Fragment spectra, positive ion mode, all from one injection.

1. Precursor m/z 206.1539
DOMINANT (above 60% of base peak)	105.0689 [C8H9+], 122.0961 [C8H12N+], 206.1551 [C13H20NO+ (precursor)]
MINOR (5-25%)	85.0629, 105.0321, 106.0733, 123.0994, 179.0807
TRACE (below 5%)	77.0414, 79.0524, 109.0625, 111.1196, 122.0653, 124.0609, 125.0947, 131.0040, 133.0921, 139.0071, 142.0188, 142.0522, 146.0937, 147.0844, 163.0452, 165.1314, 171.0879, 183.0700, 185.1045, 186.1060, 188.0708, 189.0683, 190.0827, 191.0536, 194.1100, 203.1267
ID: Ion C13H20NO+, likely [M+H]+ of C13H19NO; structure open. A better scan would help confirm this. RT 3.7 min.
Structure candidates for C13H19NO [M+H]+, most likely first: N-(2-phenylethyl)pentanamide, CCCCC(=O)NCCc1ccccc1: 15%; 3-methyl-n-(2-phenylethyl)butanamide, CC(C)CC(=O)NCCc1ccccc1: 3%; not listed: 82%

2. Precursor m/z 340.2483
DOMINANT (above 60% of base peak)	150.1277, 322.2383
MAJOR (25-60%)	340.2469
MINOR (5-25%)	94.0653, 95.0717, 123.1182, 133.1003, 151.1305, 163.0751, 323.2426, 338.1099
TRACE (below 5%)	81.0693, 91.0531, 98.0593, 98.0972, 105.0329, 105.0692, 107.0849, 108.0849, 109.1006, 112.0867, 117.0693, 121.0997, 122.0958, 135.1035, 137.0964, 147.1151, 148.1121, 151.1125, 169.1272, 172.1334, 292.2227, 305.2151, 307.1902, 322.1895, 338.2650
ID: Ion C19H34NO4+, likely [M+H]+ of C19H33NO4; structure open. RT 3.8 min.

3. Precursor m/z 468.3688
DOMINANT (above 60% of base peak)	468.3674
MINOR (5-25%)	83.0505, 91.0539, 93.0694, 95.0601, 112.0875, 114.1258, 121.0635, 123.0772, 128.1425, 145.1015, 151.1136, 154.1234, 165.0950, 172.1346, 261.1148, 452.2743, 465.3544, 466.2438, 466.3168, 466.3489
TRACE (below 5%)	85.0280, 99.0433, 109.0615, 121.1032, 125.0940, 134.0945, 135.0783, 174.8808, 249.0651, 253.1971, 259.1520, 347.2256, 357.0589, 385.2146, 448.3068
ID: Fragments with one fitting formula: 95.0601 C5H7N2+, 93.0694 C7H9+, 91.0539 C7H7+, 85.0280 C4H5O2+. Often a marker: 91.0539 (benzyl or tropylium); isomers are possible. RT 3.8 min.

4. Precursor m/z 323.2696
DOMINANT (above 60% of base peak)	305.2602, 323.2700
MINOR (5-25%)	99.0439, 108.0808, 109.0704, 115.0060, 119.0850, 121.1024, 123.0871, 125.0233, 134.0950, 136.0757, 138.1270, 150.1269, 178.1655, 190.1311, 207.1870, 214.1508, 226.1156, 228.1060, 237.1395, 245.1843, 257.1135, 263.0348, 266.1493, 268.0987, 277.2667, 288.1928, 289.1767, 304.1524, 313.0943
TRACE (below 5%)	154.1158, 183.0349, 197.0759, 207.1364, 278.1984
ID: Fragments with one fitting formula: 136.0757 C8H10NO+, 119.0850 C9H11+, 108.0808 C7H10N+, 99.0439 C5H7O2+. RT 3.8 min.

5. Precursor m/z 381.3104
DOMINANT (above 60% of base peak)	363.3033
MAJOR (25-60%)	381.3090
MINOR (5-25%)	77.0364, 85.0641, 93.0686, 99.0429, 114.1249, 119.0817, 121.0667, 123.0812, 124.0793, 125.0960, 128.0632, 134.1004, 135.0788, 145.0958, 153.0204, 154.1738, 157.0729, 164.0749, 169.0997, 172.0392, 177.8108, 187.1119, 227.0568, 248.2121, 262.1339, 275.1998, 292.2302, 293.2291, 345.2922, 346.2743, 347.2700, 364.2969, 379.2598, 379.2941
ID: Fragments with one fitting formula: 125.0960 C8H13O+, 119.0817 C4H11N2O2+. RT 3.8 min.

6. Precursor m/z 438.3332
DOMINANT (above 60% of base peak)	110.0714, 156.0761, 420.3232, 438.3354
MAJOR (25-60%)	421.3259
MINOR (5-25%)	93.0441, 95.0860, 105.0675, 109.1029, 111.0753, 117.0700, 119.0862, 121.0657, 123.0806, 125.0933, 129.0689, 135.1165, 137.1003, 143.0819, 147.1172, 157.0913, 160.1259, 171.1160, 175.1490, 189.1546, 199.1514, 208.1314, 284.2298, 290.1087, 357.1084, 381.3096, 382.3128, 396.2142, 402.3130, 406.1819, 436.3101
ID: Precursor loses H2O to 420.3232. Fragments with one fitting formula: 156.0761 C6H10N3O2+, 135.1165 C10H15+, 123.0806 C8H11O+, 117.0700 C9H9+, 110.0714 C5H8N3+, 93.0441 C5H5N2+. Often a marker: 110.0714 (histidine immonium); isomers are possible. RT 4.1 min.

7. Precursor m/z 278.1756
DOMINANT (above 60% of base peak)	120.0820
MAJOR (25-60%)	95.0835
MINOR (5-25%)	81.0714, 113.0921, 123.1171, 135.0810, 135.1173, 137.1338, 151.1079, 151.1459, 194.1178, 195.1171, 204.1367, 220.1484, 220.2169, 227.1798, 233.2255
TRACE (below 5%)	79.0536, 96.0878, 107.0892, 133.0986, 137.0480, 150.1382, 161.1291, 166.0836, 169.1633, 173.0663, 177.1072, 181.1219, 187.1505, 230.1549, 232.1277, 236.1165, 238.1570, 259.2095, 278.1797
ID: Best ion formula, uncertain: C16H24NO3+. RT 4.2 min.

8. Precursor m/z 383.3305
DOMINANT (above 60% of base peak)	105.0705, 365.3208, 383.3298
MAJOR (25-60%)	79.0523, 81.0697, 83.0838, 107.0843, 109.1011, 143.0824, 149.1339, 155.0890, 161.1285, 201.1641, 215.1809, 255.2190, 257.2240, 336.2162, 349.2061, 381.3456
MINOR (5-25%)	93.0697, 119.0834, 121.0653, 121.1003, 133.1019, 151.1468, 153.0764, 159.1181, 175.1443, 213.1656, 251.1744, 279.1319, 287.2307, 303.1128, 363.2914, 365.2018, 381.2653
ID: Composition C27H43O+; not identified further. RT 4.2 min.

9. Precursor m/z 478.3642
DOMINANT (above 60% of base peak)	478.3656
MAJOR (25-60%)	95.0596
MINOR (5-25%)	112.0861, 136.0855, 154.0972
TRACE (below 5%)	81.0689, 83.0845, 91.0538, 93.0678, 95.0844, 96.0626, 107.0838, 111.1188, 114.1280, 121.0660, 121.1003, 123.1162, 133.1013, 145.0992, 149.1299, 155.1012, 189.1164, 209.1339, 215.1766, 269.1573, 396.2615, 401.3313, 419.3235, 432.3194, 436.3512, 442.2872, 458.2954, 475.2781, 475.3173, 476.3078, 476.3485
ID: Fragments with one fitting formula: 154.0972 C7H12N3O+, 133.1013 C10H13+. RT 4.2 min.

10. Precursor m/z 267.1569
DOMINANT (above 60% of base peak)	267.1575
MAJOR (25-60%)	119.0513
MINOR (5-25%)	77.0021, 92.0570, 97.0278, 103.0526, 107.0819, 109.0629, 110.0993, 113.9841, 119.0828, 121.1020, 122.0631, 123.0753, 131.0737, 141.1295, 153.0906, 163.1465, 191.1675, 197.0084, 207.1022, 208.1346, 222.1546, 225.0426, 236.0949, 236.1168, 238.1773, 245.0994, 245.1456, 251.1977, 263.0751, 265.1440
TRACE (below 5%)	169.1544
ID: Composition C13H24NaO4+; not identified further. This ion alone may not settle the call. Some main peaks are unassigned, so the spectrum may be mixed. RT 4.4 min.

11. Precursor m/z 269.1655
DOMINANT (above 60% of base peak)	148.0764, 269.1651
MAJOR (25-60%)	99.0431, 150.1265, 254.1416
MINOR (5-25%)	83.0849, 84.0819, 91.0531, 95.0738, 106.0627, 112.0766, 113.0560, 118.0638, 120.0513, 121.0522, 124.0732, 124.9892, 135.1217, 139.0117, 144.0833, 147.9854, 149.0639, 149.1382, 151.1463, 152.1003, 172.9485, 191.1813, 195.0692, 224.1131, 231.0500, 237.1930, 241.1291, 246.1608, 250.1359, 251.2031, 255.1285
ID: Fragments with one fitting formula: 83.0849 C6H11+. RT 4.5 min.

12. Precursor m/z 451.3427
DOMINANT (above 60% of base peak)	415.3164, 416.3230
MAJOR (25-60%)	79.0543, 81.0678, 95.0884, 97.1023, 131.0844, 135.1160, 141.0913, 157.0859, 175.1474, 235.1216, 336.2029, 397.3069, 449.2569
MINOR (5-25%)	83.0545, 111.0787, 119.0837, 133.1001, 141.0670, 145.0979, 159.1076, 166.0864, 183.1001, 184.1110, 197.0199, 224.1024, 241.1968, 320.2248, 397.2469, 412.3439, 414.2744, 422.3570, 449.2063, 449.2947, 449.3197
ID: Best ion formula, uncertain: C27H47O5+. A better scan would help confirm this. Some main peaks are unassigned, so the spectrum may be mixed. RT 4.5 min.

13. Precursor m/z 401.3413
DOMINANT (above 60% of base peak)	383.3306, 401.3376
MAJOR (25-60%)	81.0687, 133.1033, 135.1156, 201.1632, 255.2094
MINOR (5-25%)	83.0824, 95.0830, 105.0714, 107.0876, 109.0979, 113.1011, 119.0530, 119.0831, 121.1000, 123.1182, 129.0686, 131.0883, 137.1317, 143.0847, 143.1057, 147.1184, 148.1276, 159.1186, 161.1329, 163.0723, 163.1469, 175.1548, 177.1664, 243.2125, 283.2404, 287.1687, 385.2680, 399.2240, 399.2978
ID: Precursor loses H2O to 383.3306. RT 4.6 min.

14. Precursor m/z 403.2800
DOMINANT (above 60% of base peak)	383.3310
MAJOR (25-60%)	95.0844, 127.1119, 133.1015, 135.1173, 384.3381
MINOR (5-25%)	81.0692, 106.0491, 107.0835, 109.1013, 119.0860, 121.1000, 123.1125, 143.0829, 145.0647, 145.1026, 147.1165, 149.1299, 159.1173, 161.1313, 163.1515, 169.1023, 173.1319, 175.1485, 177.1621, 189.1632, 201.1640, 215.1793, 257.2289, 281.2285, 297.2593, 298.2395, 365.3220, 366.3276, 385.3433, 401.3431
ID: Fragments with one fitting formula: 173.1319 C13H17+, 147.1165 C11H15+, 127.1119 C8H15O+, 109.1013 C8H13+. RT 4.7 min.

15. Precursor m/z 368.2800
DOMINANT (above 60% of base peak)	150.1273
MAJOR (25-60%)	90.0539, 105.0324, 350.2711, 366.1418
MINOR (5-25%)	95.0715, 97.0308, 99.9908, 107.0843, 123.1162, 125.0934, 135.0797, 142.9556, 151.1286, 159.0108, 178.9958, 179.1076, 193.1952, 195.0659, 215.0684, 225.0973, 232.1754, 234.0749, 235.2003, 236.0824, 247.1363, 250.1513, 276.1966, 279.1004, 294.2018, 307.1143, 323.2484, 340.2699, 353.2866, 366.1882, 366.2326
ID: Best ion formula, uncertain: C21H38NO4+. RT 4.9 min.

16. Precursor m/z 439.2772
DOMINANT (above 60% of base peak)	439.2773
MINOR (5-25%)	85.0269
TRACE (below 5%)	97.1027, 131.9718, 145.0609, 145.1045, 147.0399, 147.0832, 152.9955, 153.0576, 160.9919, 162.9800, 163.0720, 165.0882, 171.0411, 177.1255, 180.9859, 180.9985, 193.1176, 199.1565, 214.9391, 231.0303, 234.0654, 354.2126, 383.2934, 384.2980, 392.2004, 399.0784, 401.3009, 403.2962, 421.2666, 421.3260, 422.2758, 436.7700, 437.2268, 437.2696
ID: Composition C21H40N2NaO6+; not identified further. This ion alone may not settle the call. RT 5.0 min.

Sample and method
Organism: Homo sapiens
MS platform: maXis
Sample metadata: extract: 90% EtOH; treatment: antibiotic use within <1 week; clinical group: vaginal birth; material: stool
Study: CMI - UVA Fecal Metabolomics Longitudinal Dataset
Tags: CMI, GNPS, Fecal, Metabolomics
Repository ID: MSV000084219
